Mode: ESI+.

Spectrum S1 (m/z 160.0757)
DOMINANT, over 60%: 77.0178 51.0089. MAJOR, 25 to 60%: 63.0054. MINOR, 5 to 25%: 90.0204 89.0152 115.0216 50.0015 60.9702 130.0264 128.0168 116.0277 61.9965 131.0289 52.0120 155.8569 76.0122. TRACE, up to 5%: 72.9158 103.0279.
The ion is C10H10NO+. A better scan would help confirm this. Some main peaks are unassigned, so the spectrum may be mixed. tR 33 s.

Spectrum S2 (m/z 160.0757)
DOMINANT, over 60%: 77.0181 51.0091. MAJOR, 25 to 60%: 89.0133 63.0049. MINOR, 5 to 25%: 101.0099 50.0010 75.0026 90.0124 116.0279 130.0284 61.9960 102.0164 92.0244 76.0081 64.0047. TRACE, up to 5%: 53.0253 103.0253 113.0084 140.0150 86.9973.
The ion is C10H10NO+. A better scan would help confirm this. Some main peaks are unassigned, so the spectrum may be mixed. tR 34 s.

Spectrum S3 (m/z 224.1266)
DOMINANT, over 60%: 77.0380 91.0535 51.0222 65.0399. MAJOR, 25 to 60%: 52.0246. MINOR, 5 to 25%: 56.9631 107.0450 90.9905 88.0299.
The ion is C12H18NO3+. A better scan would help confirm this. tR 12 s.
Peak assignments: 51.0222: C4H3+; 65.0399: C5H5+; 77.0380: C6H5+; 91.0535: C7H7+

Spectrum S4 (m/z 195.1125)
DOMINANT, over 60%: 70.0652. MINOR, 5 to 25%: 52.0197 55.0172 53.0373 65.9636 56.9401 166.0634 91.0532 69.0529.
Likely formula C10H14N2O2 ([M+H]+, ion C10H15N2O2+). tR 51 s.
Peak assignments: 53.0373: C4H5+; 55.0172: C3H3O+; 70.0652: C4H8N+; 91.0532: C7H7+
Structure candidates for C10H14N2O2 [M+H]+, most likely first: O=C1C2CCCN2C(=O)C2CCCN12, p=0.26; not listed, p=0.74

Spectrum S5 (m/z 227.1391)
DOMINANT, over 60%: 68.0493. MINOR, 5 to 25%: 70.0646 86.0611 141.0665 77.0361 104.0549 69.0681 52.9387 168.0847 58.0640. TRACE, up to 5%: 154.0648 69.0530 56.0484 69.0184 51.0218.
Tentatively cyclo(L-Leu-L-4-Hyp), CC(C)CC1NC(=O)C2CC(O)CN2C1=O or a related isomer (C11H18N2O3, [M+H]+). Likely class: Carboxylic acids and derivatives. tR 54 s.
Peak assignments: 56.0484: C3H6N+; 58.0640: C3H8N+; 68.0493: C4H6N+; 69.0681: C5H9+; 70.0646: C4H8N+; 86.0611: C4H8NO+; 141.0665: C6H9N2O2+ (loss of C5H10O)
Structure candidates for C11H18N2O3 [M+H]+, most likely first: cyclo(L-Leu-L-4-Hyp), CC(C)CC1NC(=O)C2CC(O)CN2C1=O, p=0.21; CC(C)CC1NC(=O)C2C(O)CCN2C1=O, p=0.06; CCC(C)C1NC(=O)C2CC(O)CN2C1=O, p=0.04; CCC(C)C1NC(=O)C2C(O)CCN2C1=O, p=0.04; not listed, p=0.65

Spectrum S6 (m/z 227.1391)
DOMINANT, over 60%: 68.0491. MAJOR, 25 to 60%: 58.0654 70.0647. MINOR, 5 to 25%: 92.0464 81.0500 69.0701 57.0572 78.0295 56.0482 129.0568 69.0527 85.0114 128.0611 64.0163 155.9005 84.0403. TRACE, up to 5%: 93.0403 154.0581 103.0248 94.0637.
Ion formula probably C11H19N2O3+. tR 53 s.
Peak assignments: 56.0482: C3H6N+; 58.0654: C3H8N+; 64.0163: C4H2N+; 68.0491: C4H6N+; 69.0701: C5H9+; 70.0647: C4H8N+; 94.0637: C6H8N+

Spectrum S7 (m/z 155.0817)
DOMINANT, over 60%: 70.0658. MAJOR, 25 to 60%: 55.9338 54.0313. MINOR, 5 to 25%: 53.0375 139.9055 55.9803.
Likely formula C7H10N2O2 ([M+H]+, ion C7H11N2O2+). A better scan would help confirm this. tR 32 s.
Peak assignments: 53.0375: C4H5+; 70.0658: C4H8N+ (loss of C3H3NO2)
Structure candidates for C7H10N2O2 [M+H]+, most likely first: Cyclo-prolylglycine, O=C1NCC(=O)N2CCCC12, p=0.15; 3-propan-2-ylidenepiperazine-2,5-dione, CC(C)=C1NC(=O)CNC1=O, p=0.03; not listed, p=0.82

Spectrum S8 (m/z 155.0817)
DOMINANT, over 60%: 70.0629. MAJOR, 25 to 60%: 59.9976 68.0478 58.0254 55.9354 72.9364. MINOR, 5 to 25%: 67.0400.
Ion formula probably C7H11N2O2+. Some main peaks are unassigned, so the spectrum may be mixed. tR 32 s.

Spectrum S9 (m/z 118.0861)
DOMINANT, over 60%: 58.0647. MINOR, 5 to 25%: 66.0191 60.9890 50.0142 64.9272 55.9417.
Ion formula probably C5H12NO2+. tR 6 s.
Peak assignments: 58.0647: C3H8N+ (loss of C2H4O2)

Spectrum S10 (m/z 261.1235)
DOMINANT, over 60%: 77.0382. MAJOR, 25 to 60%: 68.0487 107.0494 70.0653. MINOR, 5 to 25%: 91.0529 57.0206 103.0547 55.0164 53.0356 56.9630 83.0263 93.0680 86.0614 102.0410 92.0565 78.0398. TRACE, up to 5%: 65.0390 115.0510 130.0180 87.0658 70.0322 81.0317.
Tentatively cyclo(tyrosyl-prolyl), O=C1NC(Cc2ccc(O)cc2)C(=O)N2CCCC12 or a related isomer (C14H16N2O3, [M+H]+). Likely class: Carboxylic acids and derivatives. tR 55 s.
Peak assignments: 55.0164: C3H3O+; 65.0390: C5H5+; 68.0487: C4H6N+; 70.0653: C4H8N+; 77.0382: C6H5+; 91.0529: C7H7+; 93.0680: C7H9+; 103.0547: C8H7+; 107.0494: C7H7O+; 115.0510: C4H7N2O2+
Structure candidates for C14H16N2O3 [M+H]+, most likely first: cyclo(tyrosyl-prolyl), O=C1NC(Cc2ccc(O)cc2)C(=O)N2CCCC12, p=0.63; O=C1C2CCCN2C(=O)C(Cc2ccccc2)N1O (in silico), p=0.03; not listed, p=0.34

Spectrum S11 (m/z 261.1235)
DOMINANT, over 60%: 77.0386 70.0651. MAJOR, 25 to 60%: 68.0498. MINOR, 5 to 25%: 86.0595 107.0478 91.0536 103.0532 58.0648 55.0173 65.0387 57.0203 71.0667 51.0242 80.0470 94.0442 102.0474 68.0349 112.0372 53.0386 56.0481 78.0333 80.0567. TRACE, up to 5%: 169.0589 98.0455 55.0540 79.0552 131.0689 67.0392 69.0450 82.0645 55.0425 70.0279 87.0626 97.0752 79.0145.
Tentatively cyclo(tyrosyl-prolyl), O=C1NC(Cc2ccc(O)cc2)C(=O)N2CCCC12 or a related isomer (C14H16N2O3, [M+H]+). Likely class: Carboxylic acids and derivatives. tR 55 s.
Peak assignments: 51.0242: C4H3+; 53.0386: C4H5+; 55.0173: C3H3O+; 55.0540: C4H7+; 56.0481: C3H6N+; 58.0648: C3H8N+; 65.0387: C5H5+; 68.0498: C4H6N+; 70.0651: C4H8N+; 77.0386: C6H5+; 78.0333: C5H4N+; 79.0552: C6H7+; 86.0595: C4H8NO+; 91.0536: C7H7+; 103.0532: C8H7+; 107.0478: C7H7O+; 131.0689: C6H11O3+; 169.0589: C7H9N2O3+ (loss of C7H8)
Structure candidates for C14H16N2O3 [M+H]+, most likely first: cyclo(tyrosyl-prolyl), O=C1NC(Cc2ccc(O)cc2)C(=O)N2CCCC12, p=0.63; O=C1C2CCCN2C(=O)C(Cc2ccccc2)N1O (in silico), p=0.03; not listed, p=0.34

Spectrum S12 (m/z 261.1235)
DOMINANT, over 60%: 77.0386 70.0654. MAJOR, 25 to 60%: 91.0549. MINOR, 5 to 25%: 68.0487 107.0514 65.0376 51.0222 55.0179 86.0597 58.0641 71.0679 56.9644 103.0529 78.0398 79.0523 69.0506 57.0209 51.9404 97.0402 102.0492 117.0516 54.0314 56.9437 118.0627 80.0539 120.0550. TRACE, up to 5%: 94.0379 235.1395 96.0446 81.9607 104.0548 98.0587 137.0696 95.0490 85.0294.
[M+H]+ of C14H16N2O3; probably cyclo(tyrosyl-prolyl), O=C1NC(Cc2ccc(O)cc2)C(=O)N2CCCC12 or a near isomer. Likely class: Carboxylic acids and derivatives. tR 56 s.
Peak assignments: 51.0222: C4H3+; 55.0179: C3H3O+; 58.0641: C3H8N+; 65.0376: C5H5+; 68.0487: C4H6N+; 70.0654: C4H8N+; 77.0386: C6H5+; 79.0523: C6H7+; 86.0597: C4H8NO+; 91.0549: C7H7+; 96.0446: C5H6NO+; 97.0402: C4H5N2O+; 103.0529: C8H7+
Structure candidates for C14H16N2O3 [M+H]+, most likely first: cyclo(tyrosyl-prolyl), O=C1NC(Cc2ccc(O)cc2)C(=O)N2CCCC12, p=0.88; not listed, p=0.12

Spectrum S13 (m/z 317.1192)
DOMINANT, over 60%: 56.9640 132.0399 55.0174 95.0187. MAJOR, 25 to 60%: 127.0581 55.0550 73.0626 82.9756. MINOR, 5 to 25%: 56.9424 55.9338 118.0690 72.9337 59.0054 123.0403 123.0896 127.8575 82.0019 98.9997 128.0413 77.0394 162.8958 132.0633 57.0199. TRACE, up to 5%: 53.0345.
Ion formula probably C17H18NO5+. The selected precursor is its M+1 isotope peak. tR 47 s.

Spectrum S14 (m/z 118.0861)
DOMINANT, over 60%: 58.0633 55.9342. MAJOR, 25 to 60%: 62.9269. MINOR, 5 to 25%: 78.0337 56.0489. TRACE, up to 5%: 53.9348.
The ion is C5H12NO2+. A better scan would help confirm this. Some main peaks are unassigned, so the spectrum may be mixed. tR 4 s.

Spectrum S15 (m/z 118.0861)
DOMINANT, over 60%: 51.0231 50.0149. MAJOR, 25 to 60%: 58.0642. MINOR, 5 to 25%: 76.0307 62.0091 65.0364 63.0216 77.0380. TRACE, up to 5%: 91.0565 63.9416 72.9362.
Ion formula probably C5H12NO2+. Likely class: Carboxylic acids and derivatives. tR 54 s.
Peak assignments: 51.0231: C4H3+ (loss of CH9NO2); 58.0642: C3H8N+ (loss of C2H4O2)

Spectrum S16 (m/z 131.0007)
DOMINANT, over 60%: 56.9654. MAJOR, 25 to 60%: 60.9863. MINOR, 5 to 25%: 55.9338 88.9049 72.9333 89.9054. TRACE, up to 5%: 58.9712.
Likely inorganic or metal-containing ion. tR 27 s.

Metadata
Sample origin: Antarctic bacteria
MS platform: Agilent QTOF
Study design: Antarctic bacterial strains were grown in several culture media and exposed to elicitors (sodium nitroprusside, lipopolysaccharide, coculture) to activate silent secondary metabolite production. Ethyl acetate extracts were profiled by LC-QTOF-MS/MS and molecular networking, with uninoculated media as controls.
This injection: medium: CGA; treatment: lipopolysaccharide (LPS)
Data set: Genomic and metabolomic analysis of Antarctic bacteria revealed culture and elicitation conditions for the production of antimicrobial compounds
Keywords: Metabolome, Antarctic, Bacteria
